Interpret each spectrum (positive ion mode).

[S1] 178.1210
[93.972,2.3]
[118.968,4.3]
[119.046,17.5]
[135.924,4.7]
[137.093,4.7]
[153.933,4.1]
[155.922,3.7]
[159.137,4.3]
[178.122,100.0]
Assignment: Ion formula probably C11H16NO+. This scan alone may not settle the call. Elutes at 666 s.

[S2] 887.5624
[184.073,17.7] "C9H12O4+•"
[283.016,14.6] "C15H8O4P+"
[341.299,11.6]
[623.507,9.4] "C34H71O9+"
[625.518,27.9]
[626.523,9.0]
[627.535,100.0] "C41H71O4+"
[628.543,43.8] "C41H72O4+•"
[629.542,19.1]
[885.548,21.1]
Assignment: Ion C47H84O13P+, likely [M+H]+ of C47H83O13P; structure open. Class: Glycerophospholipids. Elutes at 647 s.

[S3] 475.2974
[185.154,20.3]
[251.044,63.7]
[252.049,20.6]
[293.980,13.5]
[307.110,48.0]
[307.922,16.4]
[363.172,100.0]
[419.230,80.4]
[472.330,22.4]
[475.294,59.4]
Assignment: Ion formula probably C28H44O4P+. Elutes at 643 s.

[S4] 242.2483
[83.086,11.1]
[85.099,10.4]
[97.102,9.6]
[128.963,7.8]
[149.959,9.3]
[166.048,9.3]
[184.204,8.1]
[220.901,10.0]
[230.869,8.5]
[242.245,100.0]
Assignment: Ion formula probably C15H32NO+. Elutes at 648 s.

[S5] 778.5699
[86.094,6.7]
[145.101,7.8] "C11H13+"
[184.072,100.0] "C5H15NO4P+"
[339.286,21.7] "C21H39O3+"
[389.306,20.7]
[390.288,9.8]
[597.477,6.9]
[721.492,9.0]
[775.590,6.9]
[778.566,22.2] "C45H81NO7P+ (precursor)"
Assignment: Ion C45H81NO7P+, likely [M+H]+ of C45H80NO7P; structure open. Class: Glycerophospholipids. This scan alone may not settle the call. Elutes at 651 s.

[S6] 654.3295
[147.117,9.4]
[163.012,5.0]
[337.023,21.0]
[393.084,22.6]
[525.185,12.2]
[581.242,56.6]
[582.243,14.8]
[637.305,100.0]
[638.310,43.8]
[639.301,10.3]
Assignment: Candidate ion formulas, none certain: C40H45N3NaO4+ (score 0.13, explains 85%). Elutes at 645 s.

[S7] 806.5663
[124.998,5.1] "C2H6O4P+"
[146.980,22.1]
[184.072,100.0] "C5H15NO4P+"
[605.545,9.3] "C39H73O4+"
[606.556,4.5]
[627.529,17.4] "C41H71O4+"
[751.525,9.6] "C43H76O8P+"
[752.520,6.0] "C42H75NO8P+"
[804.547,5.6]
[806.568,22.4] "C46H81NO8P+ (precursor)"
Assignment: Ion C46H81NO8P+, likely [M+H]+ of C46H80NO8P; structure open. Class: Glycerophospholipids. Elutes at 653 s.

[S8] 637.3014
[147.116,4.6] "C11H15+"
[337.023,22.7]
[393.084,24.7] "C15H23O8P2+"
[394.086,4.5]
[469.119,5.0]
[525.183,18.8]
[526.182,5.5]
[581.242,56.6] "C29H43O8P2+"
[582.248,17.3] "C29H44O8P2+•"
[637.303,100.0] "C33H51O8P2+ (precursor)"
Assignment: Ion formula probably C33H51O8P2+. Elutes at 644 s.
Chance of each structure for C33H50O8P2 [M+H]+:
CC(C)(C)c1ccc(OP2(=O)OCC3(CO2)COP(=O)(Oc2ccc(C(C)(C)C)cc2C(C)(C)C)OC3)c(C(C)(C)C)c1, p=0.41
other, p=0.59

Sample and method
Sample origin: Mus musculus
Acquired on: maXis
Health: autism spectrum disorder model
Study: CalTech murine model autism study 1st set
